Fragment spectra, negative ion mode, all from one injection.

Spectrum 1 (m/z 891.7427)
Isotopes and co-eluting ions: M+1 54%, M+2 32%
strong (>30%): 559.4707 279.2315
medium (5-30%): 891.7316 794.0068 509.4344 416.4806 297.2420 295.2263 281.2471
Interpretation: Ion formula probably C58H99O6-. It comes off at 6.5 min. Collision energy 35.
Peaks:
891.7316 C58H99O6- precursor
559.4707 C36H63O4-
509.4344 C35H57O2-
297.2420 C18H33O3-
295.2263 C18H31O3-
281.2471 C18H33O2-
279.2315 C18H31O2-

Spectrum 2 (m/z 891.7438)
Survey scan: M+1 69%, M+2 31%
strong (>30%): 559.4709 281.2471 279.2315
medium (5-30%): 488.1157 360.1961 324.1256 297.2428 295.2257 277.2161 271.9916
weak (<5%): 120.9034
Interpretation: Ion formula probably C58H99O6-. It comes off at 6.6 min. Collision energy 35.
Peaks:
559.4709 C36H63O4-
297.2428 C18H33O3-
295.2257 C18H31O3-
281.2471 C18H33O2-
279.2315 C18H31O2-
277.2161 C18H29O2-

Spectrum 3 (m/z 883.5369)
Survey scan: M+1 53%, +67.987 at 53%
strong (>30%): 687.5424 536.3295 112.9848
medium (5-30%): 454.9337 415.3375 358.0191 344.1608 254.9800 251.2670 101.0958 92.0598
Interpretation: Ion formula probably C47H80O13P-. A better scan would help confirm this. It comes off at 6.6 min. Collision energy 35.

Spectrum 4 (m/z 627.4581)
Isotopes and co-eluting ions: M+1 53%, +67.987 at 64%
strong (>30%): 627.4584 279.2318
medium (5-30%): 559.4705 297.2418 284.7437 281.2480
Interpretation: Ion C37H64NaO6-, likely [M-H+HCOONa]- of C36H64O4; structure open. Likely class: Fatty Acyls. Another ion of the same compound would help confirm this. Estimated probability 0.90. It comes off at 6.5 min. Collision energy 35.
Peaks:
627.4584 C37H64NaO6- precursor
281.2480 C18H33O2-

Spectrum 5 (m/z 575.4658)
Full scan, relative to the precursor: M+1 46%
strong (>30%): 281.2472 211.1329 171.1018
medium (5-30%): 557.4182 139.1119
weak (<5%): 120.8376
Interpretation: Tentative formulas, best first: C36H63O5- (score 0.65, explains 83%). The first would be C36H64O5 as [M-H]-. If C36H63O5-: fragments: 281.2472 C18H33O2-, 211.1329 C12H19O3-, 171.1018 C9H15O3-, 139.1119 C9H15O-. It comes off at 6.5 min. Collision energy 35.

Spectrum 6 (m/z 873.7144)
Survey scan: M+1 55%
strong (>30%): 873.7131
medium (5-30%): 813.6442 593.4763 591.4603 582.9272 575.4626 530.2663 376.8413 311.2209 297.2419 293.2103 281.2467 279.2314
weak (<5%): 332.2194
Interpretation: Ion formula probably C54H97O8-. It comes off at 6.6 min. Collision energy 35.
Peaks:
873.7131 C54H97O8- precursor
593.4763 C36H65O6-
591.4603 C36H63O6-
575.4626 C36H63O5-
311.2209 C18H31O4-
297.2419 C18H33O3-
293.2103 C18H29O3-
281.2467 C18H33O2-
279.2314 C18H31O2-

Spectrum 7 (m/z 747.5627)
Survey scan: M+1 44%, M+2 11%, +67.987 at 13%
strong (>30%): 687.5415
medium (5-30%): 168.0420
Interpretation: Ion formula probably C40H80N2O8P-. Estimated probability 0.66. It comes off at 6.6 min. Collision energy 35.
Peaks:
687.5415 C38H76N2O6P- (loss of C2H4O2)
168.0420 C4H11NO4P-

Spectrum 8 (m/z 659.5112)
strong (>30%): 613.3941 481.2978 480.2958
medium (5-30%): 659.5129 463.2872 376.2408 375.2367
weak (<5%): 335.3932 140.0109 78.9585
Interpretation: Ion formula probably C36H72N2O6P-. Much of the strong signal is not assigned to this ion. The spectrum may be mixed. It comes off at 6.6 min. Collision energy 35.

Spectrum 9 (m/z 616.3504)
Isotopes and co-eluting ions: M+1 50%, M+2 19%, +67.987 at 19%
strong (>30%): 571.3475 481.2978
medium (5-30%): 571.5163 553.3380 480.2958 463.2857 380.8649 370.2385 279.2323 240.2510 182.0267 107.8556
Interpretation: Tentative formulas, best first: C31H54NO9S- (score 0.31, explains 76%); C34H50NO9- (score 0.27, explains 70%). It comes off at 6.6 min. Collision energy 35.

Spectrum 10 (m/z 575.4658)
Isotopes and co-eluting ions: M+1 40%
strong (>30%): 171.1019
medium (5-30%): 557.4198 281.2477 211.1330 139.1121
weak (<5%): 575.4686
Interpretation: Tentative formulas, best first: C36H63O5- (score 0.76, explains 70%). The first would be C36H64O5 as [M-H]-. If C36H63O5-: fragments: 281.2477 C18H33O2-, 211.1330 C12H19O3-, 171.1019 C9H15O3-, 139.1121 C9H15O-. It comes off at 6.6 min. Collision energy 35.

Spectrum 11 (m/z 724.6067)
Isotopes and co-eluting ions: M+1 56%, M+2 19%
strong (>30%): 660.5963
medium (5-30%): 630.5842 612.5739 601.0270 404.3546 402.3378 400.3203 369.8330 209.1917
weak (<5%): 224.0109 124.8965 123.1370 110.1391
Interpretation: Tentative formulas, best first: C43H82NO7- (score 0.69, explains 67%). If C43H82NO7-: peaks explained: 660.5963 C42H78NO4-, 630.5842 C41H76NO3-, 612.5739 C41H74NO2-, 404.3546 C26H46NO2-, 209.1917 C14H25O-. It comes off at 6.6 min. Collision energy 35.

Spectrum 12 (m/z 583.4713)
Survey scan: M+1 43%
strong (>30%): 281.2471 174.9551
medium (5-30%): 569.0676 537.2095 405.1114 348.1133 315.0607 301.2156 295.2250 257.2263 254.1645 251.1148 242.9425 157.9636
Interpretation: Composition C38H63O4-; not identified further. It comes off at 6.6 min. Collision energy 35.

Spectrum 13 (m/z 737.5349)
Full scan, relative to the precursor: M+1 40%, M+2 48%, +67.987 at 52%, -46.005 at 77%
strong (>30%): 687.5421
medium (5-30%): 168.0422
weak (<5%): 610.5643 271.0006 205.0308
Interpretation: Ion formula probably C39H72F3N2O7-. Another ion of the same compound would help confirm this. Much of the strong signal is not assigned to this ion. It comes off at 6.5 min. Collision energy 35.

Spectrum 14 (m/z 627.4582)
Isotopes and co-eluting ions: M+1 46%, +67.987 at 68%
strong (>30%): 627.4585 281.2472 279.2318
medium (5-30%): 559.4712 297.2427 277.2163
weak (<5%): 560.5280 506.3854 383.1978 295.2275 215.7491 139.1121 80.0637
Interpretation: Ion C37H64NaO6-, likely [M-H+HCOONa]- of C36H64O4; structure open. Likely class: Fatty Acyls. Another ion of the same compound would help confirm this. Estimated probability 0.88. It comes off at 6.6 min. Collision energy 35.
Peaks:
627.4585 C37H64NaO6- precursor
295.2275 C18H31O3-
139.1121 C9H15O-

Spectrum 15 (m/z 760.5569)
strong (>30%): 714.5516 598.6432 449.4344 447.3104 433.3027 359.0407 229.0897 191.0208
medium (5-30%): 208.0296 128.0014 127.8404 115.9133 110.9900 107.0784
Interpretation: Composition C41H78NO11-; not identified further. Likely class: Sphingolipids. A better scan would help confirm this. Estimated probability 0.97. It comes off at 6.6 min. Collision energy 35.
Peaks:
714.5516 C40H76NO9- (loss of CH2O2)
449.4344 C30H57O2-

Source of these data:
Sample origin: Homo sapiens
Mass spectrometer: Obitrap ID-X Tribrid
Clinical group: deceased body donor
Time: 872 days post-mortem
Method: HILIC, negative ESI, metabolomics
Material: tibial bone
Decomposition stage: Skeletonised
Title: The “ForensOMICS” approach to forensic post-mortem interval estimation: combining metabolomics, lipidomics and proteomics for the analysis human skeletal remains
